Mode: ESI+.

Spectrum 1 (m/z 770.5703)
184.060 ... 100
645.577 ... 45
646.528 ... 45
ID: Ion formula probably C43H81NO8P+. tR 18.2 min.
Annotated peaks: 184.060 C8H10NO4+

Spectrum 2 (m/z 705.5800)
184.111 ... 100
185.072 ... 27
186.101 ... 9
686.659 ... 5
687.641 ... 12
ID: Ion formula probably C40H82O7P+. This scan alone may not settle the call. tR 18.4 min.

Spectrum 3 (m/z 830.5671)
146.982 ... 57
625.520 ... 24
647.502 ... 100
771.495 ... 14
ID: Ion C46H82NNaO8P+, likely [M+Na]+ of C46H82NO8P; structure open. tR 18.9 min.
Annotated peaks: 771.495 C43H73NaO8P+ (loss of C3H9N) | 146.982 C2H5NaO4P+

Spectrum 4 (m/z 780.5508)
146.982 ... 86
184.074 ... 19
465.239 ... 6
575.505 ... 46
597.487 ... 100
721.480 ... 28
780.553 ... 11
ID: Ion C42H80NNaO8P+, likely [M+Na]+ of C42H80NO8P; structure open. tR 19.3 min.
Annotated peaks: 780.553 C42H80NNaO8P+ precursor | 721.480 C39H71NaO8P+ (loss of C3H9N) | 465.239 C23H39NaO6P+ | 146.982 C2H5NaO4P+

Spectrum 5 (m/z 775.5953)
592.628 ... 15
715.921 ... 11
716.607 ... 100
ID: Ion formula probably C42H84N2O8P+. This scan alone may not settle the call. tR 19.4 min.

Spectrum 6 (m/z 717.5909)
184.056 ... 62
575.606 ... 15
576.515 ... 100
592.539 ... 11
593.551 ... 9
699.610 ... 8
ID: [M+H]+ of SM 35:1;O2, C40H81N2O6P. This scan alone may not settle the call. tR 19.4 min.
Annotated peaks: 576.515 C33H71NO4P+ (loss of C7H11NO2)

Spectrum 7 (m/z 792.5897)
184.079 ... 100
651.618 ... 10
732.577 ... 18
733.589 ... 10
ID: Ion formula probably C46H83NO7P+. Some main peaks are unassigned, so the spectrum may be mixed. tR 19.5 min.

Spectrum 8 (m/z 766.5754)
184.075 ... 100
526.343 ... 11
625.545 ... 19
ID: Ion formula C44H81NO7P+; adduct and structure open. tR 19.6 min.

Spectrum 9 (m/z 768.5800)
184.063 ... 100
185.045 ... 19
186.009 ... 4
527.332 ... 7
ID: Ion formula probably C44H81NO7P+. The selected precursor is its M+2 isotope peak. tR 19.7 min.

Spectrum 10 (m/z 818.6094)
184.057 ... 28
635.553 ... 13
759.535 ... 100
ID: Ion formula probably C48H85NO7P+. This scan alone may not settle the call. tR 19.8 min.
Annotated peaks: 759.535 C45H76O7P+ (loss of C3H9N)

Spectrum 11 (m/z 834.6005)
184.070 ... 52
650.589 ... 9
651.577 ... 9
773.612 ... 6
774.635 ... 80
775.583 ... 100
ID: Ion formula probably C48H85NO8P+. tR 19.8 min.

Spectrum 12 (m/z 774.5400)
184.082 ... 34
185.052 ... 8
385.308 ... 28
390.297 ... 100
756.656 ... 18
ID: Ion formula probably C45H77NO7P+. This scan alone may not settle the call. tR 19.9 min.

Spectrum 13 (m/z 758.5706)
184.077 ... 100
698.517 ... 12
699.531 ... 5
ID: Ion formula probably C42H81NO8P+. This scan alone may not settle the call. tR 19.9 min.

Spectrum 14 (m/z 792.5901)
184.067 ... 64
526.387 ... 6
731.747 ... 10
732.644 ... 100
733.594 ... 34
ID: Ion formula probably C46H83NO7P+. Some main peaks are unassigned, so the spectrum may be mixed. tR 19.9 min.

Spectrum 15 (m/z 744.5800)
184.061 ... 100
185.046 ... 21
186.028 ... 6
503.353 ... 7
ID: Tentatively the lipid PC O-34:3 (C42H80NO7P, [M+H]+). The selected precursor is its M+2 isotope peak. tR 20.0 min.

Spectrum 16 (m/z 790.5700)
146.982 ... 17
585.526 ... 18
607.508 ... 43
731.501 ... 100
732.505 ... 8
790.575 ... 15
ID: Ion C44H82NNaO7P+, likely [M+Na]+ of C44H82NO7P; structure open. tR 20.0 min.
Annotated peaks: 790.575 C44H82NNaO7P+ precursor | 731.501 C41H73NaO7P+ (loss of C3H9N) | 146.982 C2H5NaO4P+

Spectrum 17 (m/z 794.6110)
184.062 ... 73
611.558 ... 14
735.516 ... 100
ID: Ion formula probably C46H85NO7P+. This scan alone may not settle the call. tR 20.0 min.

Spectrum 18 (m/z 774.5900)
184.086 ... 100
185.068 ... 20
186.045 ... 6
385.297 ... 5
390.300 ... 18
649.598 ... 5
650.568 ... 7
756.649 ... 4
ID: Ion formula probably C46H80NO8+. This scan alone may not settle the call. Some main peaks are unassigned, so the spectrum may be mixed. tR 20.1 min.

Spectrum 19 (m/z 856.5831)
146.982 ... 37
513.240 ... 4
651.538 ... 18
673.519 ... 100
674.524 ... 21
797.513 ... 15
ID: Tentatively the lipid PC 40:6 (C48H84NO8P, [M+Na]+). tR 20.2 min.
Annotated peaks: 797.513 C45H75NaO8P+ (loss of C3H9N) | 651.538 C43H71O4+ | 513.240 C27H39NaO6P+ | 146.982 C2H5NaO4P+

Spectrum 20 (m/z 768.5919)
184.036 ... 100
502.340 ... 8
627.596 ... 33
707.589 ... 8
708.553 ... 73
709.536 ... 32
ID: Ion formula probably C44H83NO7P+. This scan alone may not settle the call. tR 20.3 min.
Annotated peaks: 184.036 C4H11NO5P+

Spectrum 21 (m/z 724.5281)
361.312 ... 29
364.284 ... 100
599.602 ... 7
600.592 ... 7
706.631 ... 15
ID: Tentatively the lipid PE 36:3 (C41H76NO8P, [M+H-H2O]+). This scan alone may not settle the call. tR 20.3 min.
Annotated peaks: 364.284 C22H38NO3+ | 361.312 C24H41O2+

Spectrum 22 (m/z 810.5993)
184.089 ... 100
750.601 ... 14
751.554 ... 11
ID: Ion formula probably C46H85NO8P+. This scan alone may not settle the call. tR 20.6 min.
Annotated peaks: 751.554 C43H78NO7P+•

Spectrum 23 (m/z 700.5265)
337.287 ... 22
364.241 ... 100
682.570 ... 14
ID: Tentatively the lipid PE 34:1 (C39H76NO8P, [M+H-H2O]+). tR 20.6 min.
Annotated peaks: 337.287 C18H42O3P+

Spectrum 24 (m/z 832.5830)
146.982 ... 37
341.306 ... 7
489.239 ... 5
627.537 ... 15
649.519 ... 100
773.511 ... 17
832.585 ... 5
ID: Tentatively the lipid PC 38:4 (C46H84NO8P, [M+Na]+). tR 20.7 min.
Annotated peaks: 832.585 C46H84NNaO8P+ precursor | 773.511 C43H75NaO8P+ (loss of C3H9N) | 627.537 C41H71O4+ | 489.239 C25H39NaO6P+ | 341.306 C21H41O3+ | 146.982 C2H5NaO4P+

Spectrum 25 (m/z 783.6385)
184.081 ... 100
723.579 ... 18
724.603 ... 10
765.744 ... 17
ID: Ion formula probably C45H88N2O6P+. This scan alone may not settle the call. tR 20.7 min.

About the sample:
MS platform: LTQ Velos ETD
Sample: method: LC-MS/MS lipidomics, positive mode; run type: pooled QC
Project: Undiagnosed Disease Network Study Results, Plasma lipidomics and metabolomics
